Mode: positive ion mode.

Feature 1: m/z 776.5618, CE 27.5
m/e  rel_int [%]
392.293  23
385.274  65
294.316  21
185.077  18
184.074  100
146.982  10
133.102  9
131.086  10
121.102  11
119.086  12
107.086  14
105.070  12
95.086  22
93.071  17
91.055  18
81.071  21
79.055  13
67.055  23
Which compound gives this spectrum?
Assigned ions: 392.293 C20H43NO4P+, 385.274 C25H37O3+, 184.074 C5H15NO4P+. Tentative composition C45H79NO7P+. Class: Glycerophospholipids. Retention 703 s.

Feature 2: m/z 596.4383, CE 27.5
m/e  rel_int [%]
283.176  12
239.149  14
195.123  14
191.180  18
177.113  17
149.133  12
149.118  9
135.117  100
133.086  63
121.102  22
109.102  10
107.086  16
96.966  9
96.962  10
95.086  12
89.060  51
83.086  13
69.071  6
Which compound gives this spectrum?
Peaks explained: 135.117 C10H15+, 133.086 C6H13O3+, 121.102 C9H13+, 89.060 C4H9O2+. Tentative composition C30H62NO10+. Retention 704 s.

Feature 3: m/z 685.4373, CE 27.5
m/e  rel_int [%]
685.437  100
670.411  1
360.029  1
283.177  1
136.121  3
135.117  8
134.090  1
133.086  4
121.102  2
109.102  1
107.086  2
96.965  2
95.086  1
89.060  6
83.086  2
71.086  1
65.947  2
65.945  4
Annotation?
The ion is C42H63NaO4P+. Another ion of the same compound would help confirm this. Retention 704 s.

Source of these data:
Source: Homo sapiens
MS platform: Thermo Q Exactive Orbitrap
Study design: Lipid composition of human white adipose tissue from abdominal and gluteal depots was compared in paired samples from healthy donors. Lipids were separated by three-phase extraction into neutral (hexane) and polar (acetonitrile) phases and analysed by LC-MS/MS.
Sample metadata: extract: acetonitrile phase (polar lipids); clinical group: healthy; material: adipose tissue; chromatography: Reversed phase; Thermo Accucore C18 (150 x 2.1mm,2.6um); extraction phase: ACN
Study: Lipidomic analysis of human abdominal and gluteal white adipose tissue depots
